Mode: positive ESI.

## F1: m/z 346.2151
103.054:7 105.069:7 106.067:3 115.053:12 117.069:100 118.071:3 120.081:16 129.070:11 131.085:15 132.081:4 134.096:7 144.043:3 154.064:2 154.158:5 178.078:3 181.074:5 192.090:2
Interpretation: Small ions: 154.158 C10H20N+, 134.096 C9H12N+, 129.070 C10H9+, 120.081 C8H10N+, 103.054 C8H7+. Often a marker: 120.081 (phenylalanine immonium); isomers are possible. Tentative formulas, best first: C16H32N3O3S+, score 0.27. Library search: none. Elutes at 12.6 min.

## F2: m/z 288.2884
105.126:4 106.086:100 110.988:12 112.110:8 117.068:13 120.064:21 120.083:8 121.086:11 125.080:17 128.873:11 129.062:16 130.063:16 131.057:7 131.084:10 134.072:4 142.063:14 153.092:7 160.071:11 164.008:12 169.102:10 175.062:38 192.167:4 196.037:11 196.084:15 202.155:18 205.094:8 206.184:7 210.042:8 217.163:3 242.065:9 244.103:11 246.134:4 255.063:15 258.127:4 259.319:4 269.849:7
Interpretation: Small ions: 106.086 C4H12NO2+. No formula scored well. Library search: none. Elutes at 13.1 min.

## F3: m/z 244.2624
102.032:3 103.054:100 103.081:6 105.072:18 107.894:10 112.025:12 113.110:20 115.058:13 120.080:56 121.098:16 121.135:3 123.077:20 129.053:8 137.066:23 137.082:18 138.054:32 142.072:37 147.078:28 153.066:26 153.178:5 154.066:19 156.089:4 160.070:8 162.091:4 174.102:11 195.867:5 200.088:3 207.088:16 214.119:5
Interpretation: No formula scored well. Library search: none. Elutes at 13.3 min.

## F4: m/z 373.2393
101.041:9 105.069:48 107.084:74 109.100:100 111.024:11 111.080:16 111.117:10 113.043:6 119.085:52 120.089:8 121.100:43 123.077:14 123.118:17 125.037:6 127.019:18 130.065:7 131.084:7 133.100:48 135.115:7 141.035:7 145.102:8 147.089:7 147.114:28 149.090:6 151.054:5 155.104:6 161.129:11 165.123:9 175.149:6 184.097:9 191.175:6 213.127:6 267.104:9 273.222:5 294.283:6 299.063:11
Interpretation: Small ions: 149.090 C5H13N2O3+, 130.065 C9H8N+, 119.085 C9H11+, 111.117 C8H15+, 105.069 C8H9+. No formula scored well. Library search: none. Elutes at 15.5 min.

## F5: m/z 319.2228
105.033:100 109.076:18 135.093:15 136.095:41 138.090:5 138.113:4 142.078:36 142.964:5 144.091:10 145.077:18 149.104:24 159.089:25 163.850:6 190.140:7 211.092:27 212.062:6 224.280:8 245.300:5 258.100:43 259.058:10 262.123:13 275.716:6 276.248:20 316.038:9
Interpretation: Small ions: 136.095 C5H14NO3+, 109.076 C6H9N2+. No formula scored well. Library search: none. Elutes at 17.3 min.

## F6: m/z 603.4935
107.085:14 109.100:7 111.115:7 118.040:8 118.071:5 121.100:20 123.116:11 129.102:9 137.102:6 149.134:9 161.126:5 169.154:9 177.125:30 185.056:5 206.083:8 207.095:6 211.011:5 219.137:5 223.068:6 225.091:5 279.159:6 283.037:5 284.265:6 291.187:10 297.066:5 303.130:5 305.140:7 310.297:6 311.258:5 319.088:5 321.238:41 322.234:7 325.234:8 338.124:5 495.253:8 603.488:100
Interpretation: Small ions: 111.115 C8H15+. Tentative formulas, best first: C33H67N2O7+, score 0.09. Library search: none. Elutes at 20.9 min.

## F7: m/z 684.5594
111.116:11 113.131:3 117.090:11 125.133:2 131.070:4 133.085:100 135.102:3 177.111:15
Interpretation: Tentatively CCCCCCCCCCCCCCCCCCOCCOCCOCCOCCOCCOCCOCCOCCOCCO or a related isomer (C36H74O10, [M+NH4]+). Confidence 0.52. Elutes at 24.6 min.
Peaks:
- 117.090 C6H13O2+
- 111.116 C8H15+
Candidates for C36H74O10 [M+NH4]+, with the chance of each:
- CCCCCCCCCCCCCCCCCCOCCOCCOCCOCCOCCOCCOCCOCCOCCO, p=0.36
- something else, p=0.64

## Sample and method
Species named by the depositors: Environmental
Instrument: Agilent 6545 LC/Q-TOF
Study design: Ex vivo communities derived from human microbiome samples were incubated with a range of drugs to study microbial drug metabolism. Runs cover drug incubations in several donor communities and in GAM medium with each drug.
Sample metadata: treatment: Risperidone; medium: GAM medium
Study: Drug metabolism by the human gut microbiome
